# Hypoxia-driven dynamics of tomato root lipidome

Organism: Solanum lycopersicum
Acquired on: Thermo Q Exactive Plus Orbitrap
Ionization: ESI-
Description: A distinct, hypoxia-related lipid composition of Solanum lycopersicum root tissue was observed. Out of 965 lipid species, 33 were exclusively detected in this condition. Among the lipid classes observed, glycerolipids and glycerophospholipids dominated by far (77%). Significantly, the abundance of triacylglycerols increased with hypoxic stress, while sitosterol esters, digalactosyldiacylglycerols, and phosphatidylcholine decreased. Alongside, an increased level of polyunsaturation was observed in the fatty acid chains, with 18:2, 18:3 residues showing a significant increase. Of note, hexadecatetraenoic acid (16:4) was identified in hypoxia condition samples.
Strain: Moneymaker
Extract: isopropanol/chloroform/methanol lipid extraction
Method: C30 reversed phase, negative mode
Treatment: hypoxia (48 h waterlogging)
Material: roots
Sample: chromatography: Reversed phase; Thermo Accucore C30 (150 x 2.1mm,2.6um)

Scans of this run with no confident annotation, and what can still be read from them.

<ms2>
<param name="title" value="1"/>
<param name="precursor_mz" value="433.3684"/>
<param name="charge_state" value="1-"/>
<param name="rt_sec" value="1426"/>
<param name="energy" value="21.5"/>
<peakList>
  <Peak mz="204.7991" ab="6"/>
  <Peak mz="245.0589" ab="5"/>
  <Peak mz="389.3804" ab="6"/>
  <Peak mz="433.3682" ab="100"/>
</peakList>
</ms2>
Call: Ion formula C28H49O3-; adduct and structure open.

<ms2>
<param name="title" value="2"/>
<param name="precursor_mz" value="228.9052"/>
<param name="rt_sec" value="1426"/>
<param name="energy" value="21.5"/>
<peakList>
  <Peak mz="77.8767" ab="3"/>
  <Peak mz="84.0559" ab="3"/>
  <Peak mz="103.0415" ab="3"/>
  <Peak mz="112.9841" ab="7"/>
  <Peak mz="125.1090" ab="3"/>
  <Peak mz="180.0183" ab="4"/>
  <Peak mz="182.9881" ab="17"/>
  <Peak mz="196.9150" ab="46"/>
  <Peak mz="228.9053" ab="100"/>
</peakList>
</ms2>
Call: Likely inorganic or metal-containing ion.

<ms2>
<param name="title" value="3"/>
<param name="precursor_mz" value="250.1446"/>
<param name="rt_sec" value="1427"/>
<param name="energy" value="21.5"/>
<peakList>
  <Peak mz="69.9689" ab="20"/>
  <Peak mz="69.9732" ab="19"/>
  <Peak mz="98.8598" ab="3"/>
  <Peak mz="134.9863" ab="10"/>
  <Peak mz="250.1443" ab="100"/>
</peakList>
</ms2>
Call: Likely inorganic or metal-containing ion. A better scan would help confirm this.

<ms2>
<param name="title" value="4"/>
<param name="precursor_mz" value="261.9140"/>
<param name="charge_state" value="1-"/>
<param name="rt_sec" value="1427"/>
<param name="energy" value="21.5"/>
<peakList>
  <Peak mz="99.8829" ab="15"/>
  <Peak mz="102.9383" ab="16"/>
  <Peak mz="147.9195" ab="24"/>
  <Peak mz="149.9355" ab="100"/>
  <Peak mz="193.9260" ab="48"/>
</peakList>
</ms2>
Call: Likely inorganic or metal-containing ion.

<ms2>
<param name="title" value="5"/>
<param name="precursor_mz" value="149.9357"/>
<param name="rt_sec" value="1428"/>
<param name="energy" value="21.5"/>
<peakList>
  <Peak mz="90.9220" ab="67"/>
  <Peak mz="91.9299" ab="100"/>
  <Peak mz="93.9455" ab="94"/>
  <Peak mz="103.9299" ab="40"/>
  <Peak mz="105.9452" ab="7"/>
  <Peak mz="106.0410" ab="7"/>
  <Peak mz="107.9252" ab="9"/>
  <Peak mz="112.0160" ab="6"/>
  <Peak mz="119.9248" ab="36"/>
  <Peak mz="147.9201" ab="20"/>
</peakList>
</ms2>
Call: Likely inorganic or metal-containing ion.

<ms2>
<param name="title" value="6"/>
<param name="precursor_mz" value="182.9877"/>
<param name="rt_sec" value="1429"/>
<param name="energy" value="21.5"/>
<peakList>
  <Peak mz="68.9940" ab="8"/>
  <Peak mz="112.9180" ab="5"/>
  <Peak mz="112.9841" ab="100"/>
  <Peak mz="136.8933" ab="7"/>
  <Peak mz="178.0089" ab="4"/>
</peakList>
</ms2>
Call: Likely inorganic or metal-containing ion.

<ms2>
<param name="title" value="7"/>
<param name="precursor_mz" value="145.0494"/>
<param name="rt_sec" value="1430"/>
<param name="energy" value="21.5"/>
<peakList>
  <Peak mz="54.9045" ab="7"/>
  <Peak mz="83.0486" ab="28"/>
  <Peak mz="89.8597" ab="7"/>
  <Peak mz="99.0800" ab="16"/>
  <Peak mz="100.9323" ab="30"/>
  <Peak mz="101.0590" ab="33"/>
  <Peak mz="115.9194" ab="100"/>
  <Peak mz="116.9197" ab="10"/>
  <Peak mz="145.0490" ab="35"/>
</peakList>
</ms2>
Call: Likely inorganic or metal-containing ion. A better scan would help confirm this. The spectrum may be mixed.

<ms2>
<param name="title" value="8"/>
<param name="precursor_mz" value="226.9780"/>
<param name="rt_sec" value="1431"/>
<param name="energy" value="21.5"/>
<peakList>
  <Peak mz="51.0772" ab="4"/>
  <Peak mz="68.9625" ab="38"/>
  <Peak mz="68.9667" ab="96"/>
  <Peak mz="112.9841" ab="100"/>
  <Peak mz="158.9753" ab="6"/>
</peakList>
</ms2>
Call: Likely inorganic or metal-containing ion.

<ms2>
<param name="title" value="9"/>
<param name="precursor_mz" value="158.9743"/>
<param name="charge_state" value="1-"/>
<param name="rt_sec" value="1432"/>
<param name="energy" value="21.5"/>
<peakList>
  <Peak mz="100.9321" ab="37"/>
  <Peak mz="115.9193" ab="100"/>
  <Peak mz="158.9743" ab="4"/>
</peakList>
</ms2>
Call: Likely inorganic or metal-containing ion.

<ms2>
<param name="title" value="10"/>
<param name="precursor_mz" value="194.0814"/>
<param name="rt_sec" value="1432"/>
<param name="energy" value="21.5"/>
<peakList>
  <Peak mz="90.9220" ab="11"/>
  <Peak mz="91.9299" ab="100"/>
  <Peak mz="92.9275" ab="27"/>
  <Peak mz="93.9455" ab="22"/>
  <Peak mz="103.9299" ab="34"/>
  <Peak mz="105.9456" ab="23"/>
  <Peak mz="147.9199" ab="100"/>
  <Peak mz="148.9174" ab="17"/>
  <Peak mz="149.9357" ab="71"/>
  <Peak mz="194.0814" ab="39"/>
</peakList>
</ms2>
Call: Likely inorganic or metal-containing ion. The spectrum may be mixed.

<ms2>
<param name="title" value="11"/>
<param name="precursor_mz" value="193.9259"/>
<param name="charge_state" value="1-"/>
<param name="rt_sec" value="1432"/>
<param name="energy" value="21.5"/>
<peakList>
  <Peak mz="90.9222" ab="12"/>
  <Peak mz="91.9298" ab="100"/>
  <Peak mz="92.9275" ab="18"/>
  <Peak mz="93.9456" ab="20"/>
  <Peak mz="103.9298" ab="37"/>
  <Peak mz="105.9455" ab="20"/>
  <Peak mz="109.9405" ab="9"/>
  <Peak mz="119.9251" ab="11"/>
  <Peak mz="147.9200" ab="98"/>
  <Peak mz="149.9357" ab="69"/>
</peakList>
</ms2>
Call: Likely inorganic or metal-containing ion.

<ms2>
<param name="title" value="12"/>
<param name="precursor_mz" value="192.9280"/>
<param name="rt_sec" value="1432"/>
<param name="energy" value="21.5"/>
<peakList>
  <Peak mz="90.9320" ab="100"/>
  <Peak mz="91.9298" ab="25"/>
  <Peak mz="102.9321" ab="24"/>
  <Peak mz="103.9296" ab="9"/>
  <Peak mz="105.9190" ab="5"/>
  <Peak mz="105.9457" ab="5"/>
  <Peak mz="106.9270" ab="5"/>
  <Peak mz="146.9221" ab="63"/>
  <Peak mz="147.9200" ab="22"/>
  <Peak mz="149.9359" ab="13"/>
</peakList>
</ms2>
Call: Likely inorganic or metal-containing ion.

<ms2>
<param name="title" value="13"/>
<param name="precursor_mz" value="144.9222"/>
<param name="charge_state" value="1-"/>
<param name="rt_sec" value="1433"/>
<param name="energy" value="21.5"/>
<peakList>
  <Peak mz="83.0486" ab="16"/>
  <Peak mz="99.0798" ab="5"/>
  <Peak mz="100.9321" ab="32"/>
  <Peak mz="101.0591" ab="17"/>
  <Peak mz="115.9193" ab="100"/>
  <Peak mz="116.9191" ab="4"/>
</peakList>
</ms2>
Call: Likely inorganic or metal-containing ion.

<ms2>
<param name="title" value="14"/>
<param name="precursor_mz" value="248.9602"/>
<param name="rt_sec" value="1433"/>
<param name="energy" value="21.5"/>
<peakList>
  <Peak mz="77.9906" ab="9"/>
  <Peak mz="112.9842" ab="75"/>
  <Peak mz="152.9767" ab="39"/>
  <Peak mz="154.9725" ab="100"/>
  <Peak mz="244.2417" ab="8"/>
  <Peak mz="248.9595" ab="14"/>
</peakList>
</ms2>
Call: Likely inorganic or metal-containing ion.

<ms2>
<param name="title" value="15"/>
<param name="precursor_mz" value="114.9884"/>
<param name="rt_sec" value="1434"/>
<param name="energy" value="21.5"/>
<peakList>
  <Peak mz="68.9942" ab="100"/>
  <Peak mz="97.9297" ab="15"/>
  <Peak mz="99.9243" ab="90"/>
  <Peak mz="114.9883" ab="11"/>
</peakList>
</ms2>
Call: Likely inorganic or metal-containing ion. A better scan would help confirm this. The spectrum may be mixed.

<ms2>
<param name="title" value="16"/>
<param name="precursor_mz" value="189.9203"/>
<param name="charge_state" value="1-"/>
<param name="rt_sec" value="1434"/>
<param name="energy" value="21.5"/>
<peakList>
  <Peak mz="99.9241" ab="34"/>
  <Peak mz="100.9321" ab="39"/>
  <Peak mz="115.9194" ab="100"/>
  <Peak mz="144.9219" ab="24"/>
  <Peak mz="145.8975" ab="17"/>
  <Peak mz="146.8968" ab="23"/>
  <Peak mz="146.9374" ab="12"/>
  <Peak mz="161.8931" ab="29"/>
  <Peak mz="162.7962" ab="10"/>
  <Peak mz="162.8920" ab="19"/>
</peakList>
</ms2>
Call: Likely inorganic or metal-containing ion.

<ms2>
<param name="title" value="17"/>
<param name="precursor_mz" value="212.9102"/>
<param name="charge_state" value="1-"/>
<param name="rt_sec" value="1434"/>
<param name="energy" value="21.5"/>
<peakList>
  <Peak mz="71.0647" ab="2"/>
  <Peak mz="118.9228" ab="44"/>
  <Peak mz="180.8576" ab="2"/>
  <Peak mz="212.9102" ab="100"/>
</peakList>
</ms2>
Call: Likely inorganic or metal-containing ion.

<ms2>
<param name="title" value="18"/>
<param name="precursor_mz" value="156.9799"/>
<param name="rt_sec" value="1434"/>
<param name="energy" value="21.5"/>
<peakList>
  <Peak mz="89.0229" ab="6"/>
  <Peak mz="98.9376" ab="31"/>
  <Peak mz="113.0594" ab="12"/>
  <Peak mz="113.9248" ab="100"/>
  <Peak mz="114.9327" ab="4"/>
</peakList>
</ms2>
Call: Likely inorganic or metal-containing ion.

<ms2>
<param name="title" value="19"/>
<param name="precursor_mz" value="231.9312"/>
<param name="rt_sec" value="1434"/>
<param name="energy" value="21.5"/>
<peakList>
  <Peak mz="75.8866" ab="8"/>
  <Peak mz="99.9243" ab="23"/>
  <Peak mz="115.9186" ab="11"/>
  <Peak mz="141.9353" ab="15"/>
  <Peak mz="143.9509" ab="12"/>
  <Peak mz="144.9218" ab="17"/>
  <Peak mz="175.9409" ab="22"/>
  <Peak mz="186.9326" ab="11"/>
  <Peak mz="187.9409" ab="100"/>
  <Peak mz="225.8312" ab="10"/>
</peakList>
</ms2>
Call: Likely inorganic or metal-containing ion.

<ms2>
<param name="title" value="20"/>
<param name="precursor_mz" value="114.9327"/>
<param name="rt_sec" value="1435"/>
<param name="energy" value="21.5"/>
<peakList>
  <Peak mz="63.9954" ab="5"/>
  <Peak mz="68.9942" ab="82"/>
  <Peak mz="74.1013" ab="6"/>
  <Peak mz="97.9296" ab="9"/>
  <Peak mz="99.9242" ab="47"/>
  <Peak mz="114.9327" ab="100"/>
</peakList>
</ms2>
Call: Likely inorganic or metal-containing ion. A better scan would help confirm this. The spectrum may be mixed.

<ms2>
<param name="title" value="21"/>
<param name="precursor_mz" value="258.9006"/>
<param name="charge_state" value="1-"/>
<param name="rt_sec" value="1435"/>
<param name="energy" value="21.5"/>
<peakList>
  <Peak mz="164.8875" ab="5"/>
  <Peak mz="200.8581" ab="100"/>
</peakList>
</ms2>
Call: Likely inorganic or metal-containing ion.

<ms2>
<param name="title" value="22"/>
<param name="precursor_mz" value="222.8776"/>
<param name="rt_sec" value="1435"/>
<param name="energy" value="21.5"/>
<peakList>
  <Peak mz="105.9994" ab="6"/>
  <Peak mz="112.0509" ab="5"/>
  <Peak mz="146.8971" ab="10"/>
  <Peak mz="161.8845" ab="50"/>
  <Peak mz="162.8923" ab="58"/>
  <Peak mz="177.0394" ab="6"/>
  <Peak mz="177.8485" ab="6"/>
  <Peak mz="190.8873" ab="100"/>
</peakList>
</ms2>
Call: Likely inorganic or metal-containing ion.

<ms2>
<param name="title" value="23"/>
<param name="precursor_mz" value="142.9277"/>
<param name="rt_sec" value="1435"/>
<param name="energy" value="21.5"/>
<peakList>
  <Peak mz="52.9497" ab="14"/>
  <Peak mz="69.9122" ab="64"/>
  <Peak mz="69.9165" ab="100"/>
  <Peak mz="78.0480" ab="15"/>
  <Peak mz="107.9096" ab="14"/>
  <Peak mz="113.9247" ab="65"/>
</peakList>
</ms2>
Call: Likely inorganic or metal-containing ion.

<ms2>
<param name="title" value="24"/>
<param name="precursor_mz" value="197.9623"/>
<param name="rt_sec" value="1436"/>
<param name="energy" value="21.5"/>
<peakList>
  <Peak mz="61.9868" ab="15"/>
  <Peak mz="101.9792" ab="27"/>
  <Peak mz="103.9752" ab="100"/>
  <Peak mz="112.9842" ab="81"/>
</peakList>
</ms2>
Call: Likely inorganic or metal-containing ion.

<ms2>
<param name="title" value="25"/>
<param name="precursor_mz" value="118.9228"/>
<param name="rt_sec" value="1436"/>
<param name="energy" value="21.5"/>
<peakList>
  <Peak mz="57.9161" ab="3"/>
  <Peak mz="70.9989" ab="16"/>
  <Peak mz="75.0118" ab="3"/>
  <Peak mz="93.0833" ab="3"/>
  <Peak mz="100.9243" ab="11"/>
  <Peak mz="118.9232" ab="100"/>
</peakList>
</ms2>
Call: Likely inorganic or metal-containing ion. A better scan would help confirm this. The spectrum may be mixed.

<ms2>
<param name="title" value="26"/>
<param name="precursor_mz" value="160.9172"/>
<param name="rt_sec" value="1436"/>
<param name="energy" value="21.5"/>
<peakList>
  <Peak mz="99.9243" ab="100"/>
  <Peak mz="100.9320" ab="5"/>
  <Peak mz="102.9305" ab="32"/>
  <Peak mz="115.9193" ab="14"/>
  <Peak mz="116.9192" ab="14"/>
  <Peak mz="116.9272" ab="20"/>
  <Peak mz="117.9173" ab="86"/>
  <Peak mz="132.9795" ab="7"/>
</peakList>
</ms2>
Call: Likely inorganic or metal-containing ion. The spectrum may be mixed.

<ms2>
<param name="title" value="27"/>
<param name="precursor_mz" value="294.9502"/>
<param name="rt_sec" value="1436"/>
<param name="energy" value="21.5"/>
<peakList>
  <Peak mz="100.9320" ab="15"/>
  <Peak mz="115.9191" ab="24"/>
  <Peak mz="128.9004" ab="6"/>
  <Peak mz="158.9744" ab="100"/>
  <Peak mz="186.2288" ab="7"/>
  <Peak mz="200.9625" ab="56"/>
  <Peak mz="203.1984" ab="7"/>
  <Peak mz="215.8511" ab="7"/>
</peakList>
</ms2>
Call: Likely inorganic or metal-containing ion.

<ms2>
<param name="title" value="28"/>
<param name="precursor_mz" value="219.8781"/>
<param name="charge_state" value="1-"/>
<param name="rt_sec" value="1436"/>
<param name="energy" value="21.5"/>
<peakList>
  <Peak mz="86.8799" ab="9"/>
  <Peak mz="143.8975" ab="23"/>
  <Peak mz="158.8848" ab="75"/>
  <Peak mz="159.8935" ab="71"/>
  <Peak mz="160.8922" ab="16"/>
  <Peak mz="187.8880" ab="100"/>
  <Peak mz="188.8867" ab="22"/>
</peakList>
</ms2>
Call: Likely inorganic or metal-containing ion.

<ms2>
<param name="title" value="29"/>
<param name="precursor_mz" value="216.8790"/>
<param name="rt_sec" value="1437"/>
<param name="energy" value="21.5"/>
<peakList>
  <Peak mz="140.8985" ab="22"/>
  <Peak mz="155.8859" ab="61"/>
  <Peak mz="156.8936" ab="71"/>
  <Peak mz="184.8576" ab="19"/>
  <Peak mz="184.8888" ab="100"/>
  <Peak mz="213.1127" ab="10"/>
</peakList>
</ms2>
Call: Likely inorganic or metal-containing ion.

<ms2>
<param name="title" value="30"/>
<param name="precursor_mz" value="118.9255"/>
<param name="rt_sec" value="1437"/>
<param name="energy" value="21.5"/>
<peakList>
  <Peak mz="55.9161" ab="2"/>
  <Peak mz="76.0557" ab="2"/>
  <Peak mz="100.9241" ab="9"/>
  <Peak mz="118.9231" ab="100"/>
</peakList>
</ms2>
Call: Likely inorganic or metal-containing ion. A better scan would help confirm this. The spectrum may be mixed.

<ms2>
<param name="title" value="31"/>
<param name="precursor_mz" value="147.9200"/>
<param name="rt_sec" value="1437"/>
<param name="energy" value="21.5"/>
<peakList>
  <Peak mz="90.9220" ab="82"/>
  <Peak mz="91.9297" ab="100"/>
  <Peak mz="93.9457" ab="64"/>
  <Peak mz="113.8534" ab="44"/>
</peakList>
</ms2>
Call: Likely inorganic or metal-containing ion.

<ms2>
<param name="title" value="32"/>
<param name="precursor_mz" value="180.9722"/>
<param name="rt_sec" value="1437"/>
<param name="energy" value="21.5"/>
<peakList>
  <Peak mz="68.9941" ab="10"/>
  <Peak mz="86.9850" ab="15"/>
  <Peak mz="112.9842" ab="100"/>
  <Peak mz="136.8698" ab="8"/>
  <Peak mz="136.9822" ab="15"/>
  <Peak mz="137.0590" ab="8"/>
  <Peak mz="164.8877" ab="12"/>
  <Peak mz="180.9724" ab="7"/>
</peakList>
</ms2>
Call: Likely inorganic or metal-containing ion.

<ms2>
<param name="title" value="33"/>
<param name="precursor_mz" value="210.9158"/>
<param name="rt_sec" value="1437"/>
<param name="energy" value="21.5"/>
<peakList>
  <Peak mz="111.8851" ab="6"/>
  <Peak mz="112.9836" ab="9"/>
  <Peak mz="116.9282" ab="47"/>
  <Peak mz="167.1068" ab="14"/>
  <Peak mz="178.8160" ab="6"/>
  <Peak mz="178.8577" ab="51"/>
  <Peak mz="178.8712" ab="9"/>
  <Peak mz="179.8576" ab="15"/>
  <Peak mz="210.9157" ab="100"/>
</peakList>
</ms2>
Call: Likely inorganic or metal-containing ion.

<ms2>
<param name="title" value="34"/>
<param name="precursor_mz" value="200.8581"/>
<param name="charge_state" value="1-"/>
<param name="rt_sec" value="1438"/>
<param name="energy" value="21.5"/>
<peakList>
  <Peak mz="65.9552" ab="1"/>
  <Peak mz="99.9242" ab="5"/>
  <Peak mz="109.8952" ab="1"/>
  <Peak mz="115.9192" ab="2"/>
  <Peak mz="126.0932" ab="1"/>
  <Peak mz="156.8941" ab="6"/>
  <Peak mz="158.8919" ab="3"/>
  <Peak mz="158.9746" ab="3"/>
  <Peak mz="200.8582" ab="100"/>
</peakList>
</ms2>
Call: Likely inorganic or metal-containing ion.
